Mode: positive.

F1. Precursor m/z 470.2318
470.2307	33	precursor
452.2204	29	C22H34N3O5S+
365.1885	37	C19H29N2O3S+
341.1891	67	C17H29N2O3S+
339.1731	41	C17H27N2O3S+
236.1464	100	C14H22NS+
234.1311	23	C14H20NS+
162.0220	24	C5H8NO3S+
130.0500	28	C5H8NO3+
84.0807	40	C5H10N+
Ion formula probably C22H36N3O6S+. RT 5.4 min.

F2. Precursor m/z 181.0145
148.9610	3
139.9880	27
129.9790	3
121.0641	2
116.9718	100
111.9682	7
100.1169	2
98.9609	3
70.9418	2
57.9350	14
Likely inorganic or metal-containing ion. RT 5.3 min.

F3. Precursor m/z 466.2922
466.2911	100	precursor
420.2849	13	C23H38N3O4+
156.0769	12	C6H10N3O2+
110.0714	65	C5H8N3+
95.0602	9	C5H7N2+
91.0544	6	C7H7+
83.0603	5	C4H7N2+
81.0698	6	C6H9+
67.0543	7	C5H7+
55.0545	5	C4H7+
Ion formula probably C24H40N3O6+. This scan alone may not settle the call. RT 5.0 min.

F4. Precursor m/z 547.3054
547.3041	100	precursor
205.1586	11	C14H21O+
164.0379	7	C5H10NO3S+
144.1016	8	C7H14NO2+
130.0499	9	C5H8NO3+
122.0268	17	C3H8NO2S+
93.0700	9	C7H9+
85.0284	77	C4H5O2+
71.0492	11	C4H7O+
60.0810	18	C3H10N+
Ion C26H47N2O8S+, likely [M+NH4]+ of C26H43NO8S; structure open. This scan alone may not settle the call. RT 4.9 min.

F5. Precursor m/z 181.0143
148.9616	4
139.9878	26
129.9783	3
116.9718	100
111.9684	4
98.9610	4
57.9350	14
Likely inorganic or metal-containing ion. RT 5.7 min.

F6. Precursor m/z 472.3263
472.3272	100	precursor
408.7799	6
236.8689	5
121.1018	6	C9H13+
105.0702	5	C8H9+
95.0855	6	C7H11+
85.0283	77	C4H5O2+
81.0697	12	C6H9+
67.0543	12	C5H7+
60.0810	18	C3H10N+
Ion C25H46NO7+, likely [M+H]+ of C25H45NO7; structure open. Class: Fatty Acyls. RT 5.0 min.

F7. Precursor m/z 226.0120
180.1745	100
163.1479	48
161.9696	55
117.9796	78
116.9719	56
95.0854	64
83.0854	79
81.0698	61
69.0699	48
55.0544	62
Likely inorganic or metal-containing ion. This scan alone may not settle the call. RT 5.4 min.

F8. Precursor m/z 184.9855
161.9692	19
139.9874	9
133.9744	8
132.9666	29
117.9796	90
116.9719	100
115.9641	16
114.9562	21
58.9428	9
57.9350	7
Likely inorganic or metal-containing ion. RT 5.4 min.

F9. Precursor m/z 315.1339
315.1336	50	precursor
259.1903	38
255.1126	28	C15H15N2O2+
243.1127	30	C14H15N2O2+
203.1278	85
139.1117	55	C9H15O+
121.1012	45	C9H13+
85.0283	100	C4H5O2+
81.0698	32	C6H9+
69.0698	40	C5H9+
Ion C17H19N2O4+, likely [M+H]+ of C17H18N2O4; structure open. This scan alone may not settle the call. RT 5.3 min.
Chance of each structure for C17H18N2O4 [M+H]+: 0.09 C=CC1=C(C)C(=O)NC1=Cc1[nH]c(C=O)c(CCC(=O)O)c1C; 0.05 C=CC1=C(C)C(=Cc2[nH]c(C=O)c(CCC(=O)O)c2C)NC1=O; 0.86 other

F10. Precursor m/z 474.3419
474.3427	100	precursor
456.3316	6	C25H46NO6+
441.2516	6
309.8626	6
105.0702	8	C8H9+
95.0853	6	C7H11+
85.0283	79	C4H5O2+
81.0697	10	C6H9+
60.0810	12	C3H10N+
55.0545	6	C4H7+
Ion formula probably C25H48NO7+. Class: Fatty Acyls. RT 5.2 min.

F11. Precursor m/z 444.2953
444.2937	100	precursor
144.1018	9	C7H14NO2+
127.1115	16	C8H15O+
125.0598	10	C7H9O2+
109.1009	10	C8H13+
97.0649	14	C6H9O+
85.0283	34	C4H5O2+
79.0542	12	C6H7+
60.0809	15	C3H10N+
57.0700	52	C4H9+
Ion C23H42NO7+, likely [M+H]+ of C23H41NO7; structure open. Class: Fatty Acyls. RT 5.4 min.

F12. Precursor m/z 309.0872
309.0870	81	precursor
281.0916	24	C16H13N2O3+
263.0814	100	C16H11N2O2+
235.0865	9	C15H11N2O+
221.0719	5
207.0915	6	C14H11N2+
206.0841	32	C14H10N2+•
205.0758	8	C14H9N2+
180.0800	8	C13H10N+
59.0493	29
[M+H]+ of C17H12N2O4; best candidate, uncertain: Flazin, O=C(O)c1cc2c([nH]c3ccccc32)c(-c2ccc(CO)o2)n1. RT 5.0 min.
Chance of each structure for C17H12N2O4 [M+H]+: 0.70 Flazin, O=C(O)c1cc2c([nH]c3ccccc32)c(-c2ccc(CO)o2)n1; 0.30 other

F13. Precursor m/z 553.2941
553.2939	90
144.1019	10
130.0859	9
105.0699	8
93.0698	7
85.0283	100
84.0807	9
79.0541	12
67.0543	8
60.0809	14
By mass alone: 144.1019 C7H14NO2+, 130.0859 C6H12NO2+, 105.0699 C8H9+, 93.0698 C7H9+, 85.0283 C4H5O2+, 84.0807 C5H10N+, 79.0541 C6H7+, 67.0543 C5H7+, 60.0809 C3H10N+. Possible markers: 85.0283 (the acylcarnitine marker). Candidate ion formulas, none certain: C28H45N2O7S+, score 0.36. RT 5.6 min.

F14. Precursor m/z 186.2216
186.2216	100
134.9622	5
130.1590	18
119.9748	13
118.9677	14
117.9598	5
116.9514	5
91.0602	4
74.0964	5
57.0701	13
Ion formula C12H28N+; adduct and structure open. RT 5.1 min.

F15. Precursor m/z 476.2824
476.2823	86	precursor
428.2760	13
413.2351	8
367.2262	12	C24H31O3+
358.3930	8
349.2138	8
339.2302	8
265.1798	9	C16H25O3+
92.0528	17	C3H10NS+
75.0262	100	C3H7S+
Ion C27H42NO4S+, likely [M+H]+ of C27H41NO4S; structure open. This scan alone may not settle the call. RT 5.8 min.
Chance of each structure for C27H41NO4S [M+H]+: 0.14 CSCCNC(=O)CCC(C)C1CCC2C3CC(=O)C4CC(=O)CCC4(C)C3CC(=O)C12C (in silico); 0.04 CSCCNC(=O)CCC(C)C1CCC2C3C(=O)CC4CC(=O)CCC4(C)C3CC(=O)C12C (in silico); 0.82 other

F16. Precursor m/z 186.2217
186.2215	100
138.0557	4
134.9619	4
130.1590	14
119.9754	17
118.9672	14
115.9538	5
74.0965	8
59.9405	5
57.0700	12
Ion formula C12H28N+; adduct and structure open. RT 5.5 min.

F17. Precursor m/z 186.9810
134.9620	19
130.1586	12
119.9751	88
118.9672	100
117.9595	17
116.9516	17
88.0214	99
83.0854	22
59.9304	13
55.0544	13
Likely inorganic or metal-containing ion. RT 5.3 min.

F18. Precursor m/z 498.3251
480.3118	25
462.3081	29
444.2932	75	C27H42NO2S+
398.3038	25	C26H40NO2+
380.2946	52	C26H38NO+
337.2522	36	C24H33O+
319.2429	20	C24H31+
108.0475	100	C3H10NOS+
98.0600	40	C5H8NO+
58.0653	33	C3H8N+
[M+H]+ of C27H47NO5S; best candidate, uncertain: CC(CCC(=O)NCCS(C)=O)C1CCC2C3C(O)CC4CC(O)CCC4(C)C3CC(O)C12C. RT 5.5 min.
Chance of each structure for C27H47NO5S [M+H]+: 0.56 CC(CCC(=O)NCCS(C)=O)C1CCC2C3C(O)CC4CC(O)CCC4(C)C3CC(O)C12C; 0.44 other

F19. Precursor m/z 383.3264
365.3154	68	C22H41N2O2+
348.2900	25	C22H38NO2+
233.1208	18
232.1179	42
86.0318	15
85.0283	100	C4H5O2+
81.0699	21	C6H9+
72.0807	45	C4H10N+
67.0541	19	C5H7+
60.0809	35	C3H10N+
Ion C22H43N2O3+, likely [M+H]+ of C22H42N2O3; structure open. This scan alone may not settle the call. RT 5.6 min.

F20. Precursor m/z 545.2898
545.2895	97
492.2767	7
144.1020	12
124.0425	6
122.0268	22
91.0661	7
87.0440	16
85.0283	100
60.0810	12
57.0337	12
By mass alone: 144.1020 C7H14NO2+, 87.0440 C4H7O2+, 85.0283 C4H5O2+, 60.0810 C3H10N+, 57.0337 C3H5O+. Possible markers: 85.0283 (the acylcarnitine marker). RT 5.0 min.

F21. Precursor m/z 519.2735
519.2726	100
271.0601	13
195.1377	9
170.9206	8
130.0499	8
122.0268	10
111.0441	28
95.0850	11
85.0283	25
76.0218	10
Ion formula probably C27H44NaO6S+. Another ion of the same compound would help confirm this. RT 5.0 min.

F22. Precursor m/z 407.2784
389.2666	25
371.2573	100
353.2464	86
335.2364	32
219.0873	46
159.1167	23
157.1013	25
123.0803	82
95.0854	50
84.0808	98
Mass differences fit 2 H2O to 371.2573, 3 H2O to 353.2464. By mass alone: 159.1167 C12H15+, 157.1013 C12H13+, 123.0803 C8H11O+, 95.0854 C7H11+, 84.0808 C5H10N+. Possible markers: 84.0808 (lysine or pipecolate immonium). RT 5.4 min.

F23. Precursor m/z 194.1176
194.1174	100	precursor
170.9733	4
149.0596	7	C9H9O2+
135.0440	92	C8H7O2+
107.0493	16	C7H7O+
91.0605	6
82.9664	4
58.0653	24	C3H8N+
57.9719	3
[M]+ of C11H16NO2; best candidate, uncertain: (4-carboxyphenyl)methyl-trimethylazanium, C[N+](C)(C)Cc1ccc(C(=O)O)cc1. RT 5.2 min.
Chance of each structure for C11H16NO2 [M]+: 0.57 (4-carboxyphenyl)methyl-trimethylazanium, C[N+](C)(C)Cc1ccc(C(=O)O)cc1; 0.06 (3-carboxyphenyl)methyl-trimethylazanium, C[N+](C)(C)Cc1cccc(C(=O)O)c1; 0.37 other

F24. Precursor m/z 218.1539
218.1538	100	precursor
169.1007	5	C13H13+
153.9367	10
145.1013	15	C11H13+
143.0852	4	C11H11+
117.0696	4	C9H9+
105.0700	20	C8H9+
94.9005	4
83.0854	4	C6H11+
58.0289	9	C2H4NO+
Ion formula probably C14H20NO+. RT 5.7 min.

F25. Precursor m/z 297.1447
297.1446	100	precursor
201.8176	7
130.0860	15	C6H12NO2+
126.0917	9	C7H12NO+
126.0551	28	C6H8NO2+
97.9147	6
84.8817	6
84.0807	54	C5H10N+
67.8823	5
67.0541	7	C5H7+
Ion C14H21N2O5+, likely [M+H]+ of C14H20N2O5; structure open. RT 5.1 min.
Chance of each structure: 0.07 CC(=O)NC(CCCCn1ccc(=O)c(O)c1C)C(=O)O as [M+H]+ (in silico); 0.06 CC(=O)NC(CCCCn1cc(O)c(=O)cc1C)C(=O)O as [M+H]+ (in silico); 0.05 CC(=O)NC(CCCC[n+]1cc(O)cc(CO)c1)C(=O)O as [M]+; 0.82 other

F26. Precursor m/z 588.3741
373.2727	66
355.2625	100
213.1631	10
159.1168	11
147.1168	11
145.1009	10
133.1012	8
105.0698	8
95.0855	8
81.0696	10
Ion formula C30H54NO10+; adduct and structure open. Much of the strong signal is not assigned to this ion. RT 5.6 min.

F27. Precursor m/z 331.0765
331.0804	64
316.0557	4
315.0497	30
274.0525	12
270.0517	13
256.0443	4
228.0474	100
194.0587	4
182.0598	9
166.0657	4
Candidate ion formulas, none certain: C12H15N2O9+, score 0.22. RT 5.3 min.

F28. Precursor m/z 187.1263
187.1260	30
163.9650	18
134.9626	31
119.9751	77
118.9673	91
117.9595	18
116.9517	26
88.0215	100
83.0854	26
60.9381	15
Ion formula probably C9H19N2S+. This spectrum alone may not be enough to confirm it. Much of the strong signal is not assigned to this ion. RT 5.2 min.

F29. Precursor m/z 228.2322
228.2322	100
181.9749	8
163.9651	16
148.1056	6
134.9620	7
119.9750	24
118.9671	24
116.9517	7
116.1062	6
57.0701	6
Likely inorganic or metal-containing ion. RT 5.1 min.

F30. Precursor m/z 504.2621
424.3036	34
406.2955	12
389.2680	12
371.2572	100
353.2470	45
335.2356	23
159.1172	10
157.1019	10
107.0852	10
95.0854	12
Ion formula C24H42NO8S+; adduct and structure open. RT 5.5 min.

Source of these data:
Sample origin: Mus musculus
Mass spectrometer: Q Exactive
Extract: 70% methanol
Genotype: Baat knockout
Material: feces
Dataset: BAAT knockout mouse metabolome
